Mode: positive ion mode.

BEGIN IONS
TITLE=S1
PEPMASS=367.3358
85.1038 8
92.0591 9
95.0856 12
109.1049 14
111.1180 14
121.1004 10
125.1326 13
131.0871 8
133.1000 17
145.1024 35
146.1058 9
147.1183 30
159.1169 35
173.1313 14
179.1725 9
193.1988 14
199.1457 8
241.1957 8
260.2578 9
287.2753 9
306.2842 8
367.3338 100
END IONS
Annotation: The ion is C27H43+. A better scan would help confirm this. It comes off at 494 s.

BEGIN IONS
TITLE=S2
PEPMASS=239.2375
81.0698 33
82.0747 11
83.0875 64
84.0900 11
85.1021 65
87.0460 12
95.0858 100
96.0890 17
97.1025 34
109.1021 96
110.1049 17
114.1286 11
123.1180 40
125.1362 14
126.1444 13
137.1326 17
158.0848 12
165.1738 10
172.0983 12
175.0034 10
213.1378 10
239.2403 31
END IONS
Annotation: Likely formula C16H32O2 ([M+H-H2O]+, ion C16H31O+). Likely class: Fatty Acyls. A better scan would help confirm this. It comes off at 473 s.
Candidates for C16H32O2 [M+H-H2O]+, with the chance of each: Palmitic acid, CCCCCCCCCCCCCCCC(=O)O, p=0.42; 2,3-dimethyltetradecanoic acid, CCCCCCCCCCCC(C)C(C)C(=O)O, p=0.03; other, p=0.55
Fragment ions: 81.0698 C6H9+ loss of C10H22O; 85.1021 C6H13+ loss of C10H18O; 95.0858 C7H11+ loss of C9H20O; 109.1021 C8H13+ loss of C8H18O; 137.1326 C10H17+ loss of C6H14O

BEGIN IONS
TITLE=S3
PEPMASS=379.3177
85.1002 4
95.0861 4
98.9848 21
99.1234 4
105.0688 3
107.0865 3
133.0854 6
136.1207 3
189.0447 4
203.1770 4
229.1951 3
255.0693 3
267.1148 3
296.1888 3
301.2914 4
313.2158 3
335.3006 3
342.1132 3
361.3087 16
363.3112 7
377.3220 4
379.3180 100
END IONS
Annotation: Best ion formula, uncertain: C22H44NaO3+. This ion alone may not settle the call. It comes off at 474 s.

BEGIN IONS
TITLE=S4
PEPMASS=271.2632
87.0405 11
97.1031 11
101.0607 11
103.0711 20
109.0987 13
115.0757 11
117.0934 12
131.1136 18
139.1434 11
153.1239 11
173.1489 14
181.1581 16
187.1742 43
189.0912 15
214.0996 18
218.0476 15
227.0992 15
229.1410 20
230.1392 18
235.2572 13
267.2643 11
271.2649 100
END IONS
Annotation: Best ion formula, uncertain: C17H35O2+. Some main peaks are unassigned, so the spectrum may be mixed. It comes off at 490 s.

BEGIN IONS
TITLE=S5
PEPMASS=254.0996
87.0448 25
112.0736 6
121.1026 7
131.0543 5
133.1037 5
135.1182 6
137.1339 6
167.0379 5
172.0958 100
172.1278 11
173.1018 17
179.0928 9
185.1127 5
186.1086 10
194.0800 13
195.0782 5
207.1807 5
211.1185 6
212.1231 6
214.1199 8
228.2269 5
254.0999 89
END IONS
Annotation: Best ion formula, uncertain: C10H17NNaO5+. A better scan would help confirm this. It comes off at 469 s.
Candidates for C10H17NO5 [M+Na]+, with the chance of each: 2-[acetyl(2-acetyloxyethyl)amino]ethyl acetate, CC(=O)OCCN(CCOC(C)=O)C(C)=O, p=0.26; other, p=0.74
Fragment ions: 87.0448 C4H7O2+ loss of C6H10NNaO3; 112.0736 C4H11NNaO+ loss of C6H6O4; 172.0958 C8H14NO3+ loss of C2H3NaO2; 254.0999 C10H17NNaO5+ precursor

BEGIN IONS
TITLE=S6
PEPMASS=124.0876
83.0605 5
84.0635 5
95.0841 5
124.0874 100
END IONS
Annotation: The ion is C6H10N3+. It comes off at 488 s.

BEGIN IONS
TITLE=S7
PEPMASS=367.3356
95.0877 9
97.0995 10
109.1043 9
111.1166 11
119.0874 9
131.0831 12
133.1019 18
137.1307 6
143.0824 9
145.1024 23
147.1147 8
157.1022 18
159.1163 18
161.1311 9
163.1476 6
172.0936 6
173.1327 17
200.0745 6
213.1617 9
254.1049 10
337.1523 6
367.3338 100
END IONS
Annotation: The ion is C27H43+. It comes off at 493 s.

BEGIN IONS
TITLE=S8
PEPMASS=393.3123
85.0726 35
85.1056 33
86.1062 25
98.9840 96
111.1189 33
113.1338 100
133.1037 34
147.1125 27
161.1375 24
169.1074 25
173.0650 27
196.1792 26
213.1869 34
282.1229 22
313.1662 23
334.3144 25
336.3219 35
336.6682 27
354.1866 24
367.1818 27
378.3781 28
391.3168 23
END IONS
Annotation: Best ion formula, uncertain: C21H46O4P+. A better scan would help confirm this. Some main peaks are unassigned, so the spectrum may be mixed. It comes off at 494 s.

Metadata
Sample origin: Homo sapiens
Mass spectrometer: maXis
Preparation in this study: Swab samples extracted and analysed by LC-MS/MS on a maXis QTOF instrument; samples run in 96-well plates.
Material: skin of right hand
Dataset: Amazon skin and environmental samples
MassIVE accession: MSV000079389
